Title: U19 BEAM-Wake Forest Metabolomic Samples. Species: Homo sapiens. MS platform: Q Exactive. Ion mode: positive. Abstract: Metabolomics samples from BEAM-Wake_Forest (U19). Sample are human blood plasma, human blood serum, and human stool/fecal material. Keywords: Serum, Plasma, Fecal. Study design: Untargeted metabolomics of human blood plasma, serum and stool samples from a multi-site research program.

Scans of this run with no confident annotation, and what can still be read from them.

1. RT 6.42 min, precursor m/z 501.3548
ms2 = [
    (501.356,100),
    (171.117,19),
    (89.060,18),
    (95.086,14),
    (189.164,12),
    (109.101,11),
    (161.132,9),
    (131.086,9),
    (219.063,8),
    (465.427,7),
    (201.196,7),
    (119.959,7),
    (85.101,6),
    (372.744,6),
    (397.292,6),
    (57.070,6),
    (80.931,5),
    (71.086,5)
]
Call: By mass alone: 171.117 C13H15+, 161.132 C12H17+, 131.086 C10H11+, 109.101 C8H13+, 95.086 C7H11+, 89.060 C4H9O2+, 85.101 C6H13+, 71.086 C5H11+, 57.070 C4H9+. Commonly read as 89.060 (polyethylene glycol unit), though other structures fit.

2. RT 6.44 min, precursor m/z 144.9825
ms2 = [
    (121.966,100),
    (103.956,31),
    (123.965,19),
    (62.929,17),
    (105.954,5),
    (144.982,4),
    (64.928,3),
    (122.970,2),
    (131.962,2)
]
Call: Likely inorganic or metal-containing ion. (p = 0.80)

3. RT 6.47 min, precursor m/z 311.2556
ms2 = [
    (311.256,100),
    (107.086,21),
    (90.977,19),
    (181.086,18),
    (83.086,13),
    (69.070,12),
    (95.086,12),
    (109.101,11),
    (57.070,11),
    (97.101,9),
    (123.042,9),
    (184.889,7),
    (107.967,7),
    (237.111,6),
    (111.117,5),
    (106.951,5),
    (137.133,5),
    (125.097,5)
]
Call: C17H36NaO3+; most likely C17H36O3 as [M+Na]+. No structure assigned. This ion alone may not settle the call. (p = 0.88).
Peak assignments: 311.256 C17H36NaO3+ precursor; 137.133 C10H17+; 125.097 C8H13O+; 111.117 C8H15+; 109.101 C8H13+; 107.086 C8H11+; 97.101 C7H13+; 95.086 C7H11+; 83.086 C6H11+; 69.070 C5H9+; 57.070 C4H9+

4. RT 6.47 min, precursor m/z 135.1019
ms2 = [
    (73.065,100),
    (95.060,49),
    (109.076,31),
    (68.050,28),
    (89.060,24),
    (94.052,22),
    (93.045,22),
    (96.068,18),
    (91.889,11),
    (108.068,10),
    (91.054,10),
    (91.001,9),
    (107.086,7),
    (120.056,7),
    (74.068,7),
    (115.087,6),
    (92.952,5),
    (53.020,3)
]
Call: Likely 2-(2-Ethoxyethoxy)ethanol, CCOCCOCCO (C6H14O3, [M+H]+).

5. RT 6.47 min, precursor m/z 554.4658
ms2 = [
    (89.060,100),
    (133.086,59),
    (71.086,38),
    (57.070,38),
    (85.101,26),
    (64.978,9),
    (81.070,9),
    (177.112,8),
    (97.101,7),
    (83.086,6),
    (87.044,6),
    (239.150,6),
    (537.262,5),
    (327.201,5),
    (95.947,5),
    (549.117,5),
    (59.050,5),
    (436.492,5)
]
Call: [M+NH4]+ of C29H60O8; a weak lead is CCCCCCCCCCCCCCCOCCOCCOCCOCCOCCOCCOCCO or something close to it. Class: Organooxygen compounds. (p = 0.62).
Possible structures for C29H60O8 [M+NH4]+ (probability): CCCCCCCCCCCCCCCOCCOCCOCCOCCOCCOCCOCCO: 62%; not listed: 38%
Peak assignments: 327.201 C14H31O8+; 239.150 C10H23O6+; 97.101 C7H13+; 87.044 C4H7O2+; 85.101 C6H13+; 83.086 C6H11+; 81.070 C6H9+; 71.086 C5H11+; 59.050 C3H7O+; 57.070 C4H9+

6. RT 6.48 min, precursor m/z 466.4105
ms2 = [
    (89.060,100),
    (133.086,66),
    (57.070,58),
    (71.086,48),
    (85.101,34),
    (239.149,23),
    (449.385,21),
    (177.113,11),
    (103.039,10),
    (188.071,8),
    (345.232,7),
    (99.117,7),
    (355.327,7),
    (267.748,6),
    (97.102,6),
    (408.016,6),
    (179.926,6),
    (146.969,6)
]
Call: [M+NH4]+ of C25H52O6; a weak lead is CCCCCCCCCCCCCCCOCCOCCOCCOCCOCCO or something close to it. Class: Organooxygen compounds. (p = 0.55).
Possible structures for C25H52O6 [M+NH4]+ (probability): CCCCCCCCCCCCCCCOCCOCCOCCOCCOCCO: 55%; not listed: 45%
Peak assignments: 449.385 C25H53O6+ (NH3 lost); 239.149 C10H23O6+; 103.039 C4H7O3+; 99.117 C7H15+; 97.102 C7H13+; 85.101 C6H13+; 71.086 C5H11+; 57.070 C4H9+

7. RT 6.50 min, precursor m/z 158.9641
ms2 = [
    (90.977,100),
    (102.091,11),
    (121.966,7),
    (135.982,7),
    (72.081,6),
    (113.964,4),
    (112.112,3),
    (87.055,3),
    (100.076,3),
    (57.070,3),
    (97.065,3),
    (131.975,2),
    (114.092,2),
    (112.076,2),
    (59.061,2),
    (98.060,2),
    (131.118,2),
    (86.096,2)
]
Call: Likely inorganic or metal-containing ion. A better scan would help confirm this. (p = 0.78)

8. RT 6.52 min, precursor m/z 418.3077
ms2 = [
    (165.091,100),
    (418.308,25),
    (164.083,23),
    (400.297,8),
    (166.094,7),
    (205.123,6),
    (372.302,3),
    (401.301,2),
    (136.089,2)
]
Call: Ranked ion formulas (unconfirmed): C24H40N3O3+ (score 0.64, explains 88%). If right, neutral C24H39N3O3, [M+H]+. If C24H40N3O3+: main product ions: 400.297 C24H38N3O2+, 205.123 C13H17O2+, 165.091 C10H13O2+.

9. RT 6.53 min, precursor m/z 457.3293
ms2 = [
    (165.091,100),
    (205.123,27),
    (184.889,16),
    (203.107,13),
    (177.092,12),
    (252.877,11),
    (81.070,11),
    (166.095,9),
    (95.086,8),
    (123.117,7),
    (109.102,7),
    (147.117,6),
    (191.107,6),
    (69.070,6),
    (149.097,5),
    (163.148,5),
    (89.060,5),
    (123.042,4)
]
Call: C29H45O4+; most likely C29H44O4 as [M+H]+. No structure assigned. Class: Prenol lipids. (p = 0.74).
Possible structures for C29H44O4 [M+H]+ (probability): CC(=CCCC(C)=CCCC1(C)CCc2c(C)c(O)c(C)c(C)c2O1)CCC=C(CO)CO: 14%; CC(=CCCC1(C)CCc2c(C)c(O)c(C)c(C)c2O1)CCC=C(C)CCCC(C)C(=O)O (in silico): 13%; not listed: 73%
Peak assignments: 205.123 C13H17O2+; 203.107 C13H15O2+; 191.107 C12H15O2+; 177.092 C11H13O2+; 165.091 C10H13O2+; 163.148 C12H19+; 149.097 C10H13O+; 147.117 C11H15+; 123.117 C9H15+; 109.102 C8H13+; 95.086 C7H11+; 81.070 C6H9+; 69.070 C5H9+

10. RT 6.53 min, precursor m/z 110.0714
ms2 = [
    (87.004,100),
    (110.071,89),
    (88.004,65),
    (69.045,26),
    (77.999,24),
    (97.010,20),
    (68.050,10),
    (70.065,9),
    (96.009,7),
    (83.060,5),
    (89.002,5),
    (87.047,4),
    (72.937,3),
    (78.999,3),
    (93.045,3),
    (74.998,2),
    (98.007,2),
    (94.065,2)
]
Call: The ion is C5H8N3+. May be an in-source fragment. Much of the strong signal is not assigned to this ion.

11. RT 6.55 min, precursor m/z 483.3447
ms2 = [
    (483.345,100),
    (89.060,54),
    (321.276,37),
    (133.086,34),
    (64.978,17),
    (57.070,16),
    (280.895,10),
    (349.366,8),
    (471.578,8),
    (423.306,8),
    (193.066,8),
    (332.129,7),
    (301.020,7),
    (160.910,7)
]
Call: Best ion formula, uncertain: C24H52O7P+. (p = 0.51).
Possible structures for C24H51O7P [M+H]+ (probability): 2-[2-(2-octadecoxyethoxy)ethoxy]ethyl dihydrogen phosphate, CCCCCCCCCCCCCCCCCCOCCOCCOCCOP(=O)(O)O: 25%; CCCCCCCCCCCCCCCCCCOCC(COCCOP(=O)(O)O)OC: 7%; CCCCCCCCCCCCCCCCCCOCC(COP(=O)(O)C(O)CO)OC: 4%; not listed: 64%
Peak assignments: 483.345 C24H52O7P+ precursor; 57.070 C4H9+

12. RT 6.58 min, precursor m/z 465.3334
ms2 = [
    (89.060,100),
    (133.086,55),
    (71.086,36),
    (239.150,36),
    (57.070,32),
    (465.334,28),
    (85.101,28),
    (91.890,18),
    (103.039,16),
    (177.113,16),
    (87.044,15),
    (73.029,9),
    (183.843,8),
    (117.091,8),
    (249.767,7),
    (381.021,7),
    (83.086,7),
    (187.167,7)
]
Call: Best ion formula, uncertain: C29H46NaO3+. This ion alone may not settle the call. (p = 0.64).
Peak assignments: 465.334 C29H46NaO3+ precursor; 117.091 C6H13O2+; 103.039 C4H7O3+; 87.044 C4H7O2+; 85.101 C6H13+; 83.086 C6H11+; 73.029 C3H5O2+; 71.086 C5H11+; 57.070 C4H9+

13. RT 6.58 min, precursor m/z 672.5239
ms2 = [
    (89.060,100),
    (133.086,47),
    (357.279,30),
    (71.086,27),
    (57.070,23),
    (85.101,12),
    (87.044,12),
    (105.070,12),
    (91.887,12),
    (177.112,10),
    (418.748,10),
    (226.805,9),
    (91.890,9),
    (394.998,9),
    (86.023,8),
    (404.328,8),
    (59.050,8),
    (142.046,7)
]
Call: [M+NH4]+ of C34H70O11; a weak lead is CCCCCCCCCCCCCCOCCOCCOCCOCCOCCOCCOCCOCCOCCOCCO or something close to it. Class: Organooxygen compounds. (p = 0.55).
Possible structures for C34H70O11 [M+NH4]+ (probability): CCCCCCCCCCCCCCOCCOCCOCCOCCOCCOCCOCCOCCOCCOCCO: 55%; not listed: 45%
Peak assignments: 357.279 C24H37O2+; 177.112 C8H17O4+; 133.086 C6H13O3+; 105.070 C8H9+; 89.060 C4H9O2+; 87.044 C4H7O2+; 85.101 C6H13+; 71.086 C5H11+; 59.050 C3H7O+; 57.070 C4H9+

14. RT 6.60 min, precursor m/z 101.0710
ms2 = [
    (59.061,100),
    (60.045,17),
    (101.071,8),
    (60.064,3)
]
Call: C4H9N2O+; most likely C4H8N2O as [M+H]+. No structure assigned. (p = 0.79).
Possible structures for C4H8N2O [M+H]+ (probability): N-(1-aminoethenyl)acetamide, C=C(N)NC(C)=O: 19%; N-(methyliminomethyl)acetamide, CN=CNC(C)=O: 7%; not listed: 74%
Peak assignments: 101.071 C4H9N2O+ precursor; 60.045 C2H6NO+ (C2H3N lost); 59.061 C2H7N2+ (C2H2O lost)

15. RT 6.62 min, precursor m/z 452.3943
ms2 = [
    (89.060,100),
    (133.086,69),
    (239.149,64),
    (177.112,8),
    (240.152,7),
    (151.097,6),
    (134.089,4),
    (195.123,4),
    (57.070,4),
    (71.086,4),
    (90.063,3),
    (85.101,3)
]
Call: Likely CCCCCCCCCCCCCCOCCOCCOCCOCCOCCO or a close isomer (C24H50O6, [M+NH4]+). Class: Organooxygen compounds. (p = 0.75).
Possible structures for C24H50O6 [M+NH4]+ (probability): CCCCCCCCCCCCCCOCCOCCOCCOCCOCCO: 75%; not listed: 25%
Peak assignments: 239.149 C10H23O6+; 151.097 C6H15O4+
